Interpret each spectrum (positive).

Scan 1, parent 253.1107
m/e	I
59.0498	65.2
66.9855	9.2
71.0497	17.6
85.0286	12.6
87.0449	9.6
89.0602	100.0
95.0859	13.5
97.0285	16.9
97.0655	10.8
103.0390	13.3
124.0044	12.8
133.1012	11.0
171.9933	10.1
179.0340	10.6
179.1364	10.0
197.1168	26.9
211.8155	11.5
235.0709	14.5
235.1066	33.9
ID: By mass alone: 133.1012 C10H13+, 103.0390 C4H7O3+, 97.0655 C6H9O+, 95.0859 C7H11+, 89.0602 C4H9O2+, 71.0497 C4H7O+. Commonly read as 89.0602 (polyethylene glycol unit), though other structures fit. No formula scored well. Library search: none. It comes off at 49 s.

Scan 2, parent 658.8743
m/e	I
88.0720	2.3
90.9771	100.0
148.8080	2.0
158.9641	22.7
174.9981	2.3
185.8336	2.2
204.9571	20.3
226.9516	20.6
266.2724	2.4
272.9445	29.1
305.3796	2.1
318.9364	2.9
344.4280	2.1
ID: Reads as inorganic or metal-containing ion. It comes off at 34 s.

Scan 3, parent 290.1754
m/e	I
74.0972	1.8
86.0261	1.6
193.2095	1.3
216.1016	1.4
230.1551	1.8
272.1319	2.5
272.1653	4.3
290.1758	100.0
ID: Tentative composition C17H24NO3+. It comes off at 41 s.
Peaks:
290.1758 C17H24NO3+ precursor
272.1653 C17H22NO2+ loss of H2O
230.1551 C15H20NO+ loss of C2H4O2
216.1016 C13H14NO2+ loss of C4H10O
74.0972 C4H12N+

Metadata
Source given for the study: environmental samples
Acquired on: Q Exactive HF
Preparation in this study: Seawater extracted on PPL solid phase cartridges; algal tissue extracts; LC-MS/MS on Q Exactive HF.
This injection: extract: PPL solid phase extraction; water position: Mid_water; setting: kelp forest site 2; material: seawater dissolved organic matter
Dataset: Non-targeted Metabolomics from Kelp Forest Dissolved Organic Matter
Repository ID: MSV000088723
